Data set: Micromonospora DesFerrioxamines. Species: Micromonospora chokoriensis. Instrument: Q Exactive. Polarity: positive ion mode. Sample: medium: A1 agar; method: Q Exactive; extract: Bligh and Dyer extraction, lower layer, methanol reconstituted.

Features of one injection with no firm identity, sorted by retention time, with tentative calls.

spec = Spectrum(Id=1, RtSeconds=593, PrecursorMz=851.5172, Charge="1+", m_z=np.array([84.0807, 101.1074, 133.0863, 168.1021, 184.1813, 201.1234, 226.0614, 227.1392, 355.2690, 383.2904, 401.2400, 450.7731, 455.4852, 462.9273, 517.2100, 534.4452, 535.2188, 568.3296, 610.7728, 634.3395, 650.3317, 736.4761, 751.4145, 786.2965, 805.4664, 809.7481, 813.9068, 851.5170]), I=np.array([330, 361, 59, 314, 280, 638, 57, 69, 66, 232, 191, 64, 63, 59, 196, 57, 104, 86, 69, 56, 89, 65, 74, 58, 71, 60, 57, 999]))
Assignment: Small ions: 133.0863 C6H13O3+, 101.1074 C5H13N2+, 84.0807 C5H10N+.

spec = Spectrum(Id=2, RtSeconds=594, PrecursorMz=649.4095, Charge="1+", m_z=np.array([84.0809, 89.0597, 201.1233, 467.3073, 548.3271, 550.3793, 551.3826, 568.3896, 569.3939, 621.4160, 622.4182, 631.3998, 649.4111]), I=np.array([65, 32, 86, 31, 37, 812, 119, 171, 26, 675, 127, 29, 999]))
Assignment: Losses from the precursor: CO to 621.4160. Small ions: 84.0809 C5H10N+.

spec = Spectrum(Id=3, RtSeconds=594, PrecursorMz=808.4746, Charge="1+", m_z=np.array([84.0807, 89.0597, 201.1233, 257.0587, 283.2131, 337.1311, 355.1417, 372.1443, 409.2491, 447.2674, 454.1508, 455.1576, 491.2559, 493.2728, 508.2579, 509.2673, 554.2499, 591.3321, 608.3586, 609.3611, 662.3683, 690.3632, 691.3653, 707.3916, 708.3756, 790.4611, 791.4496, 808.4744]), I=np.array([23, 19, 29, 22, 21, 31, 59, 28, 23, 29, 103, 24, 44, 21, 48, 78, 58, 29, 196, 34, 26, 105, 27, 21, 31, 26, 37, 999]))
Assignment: Losses from the precursor: NH3 to 791.4496. Small ions: 89.0597 C4H9O2+, 84.0807 C5H10N+.
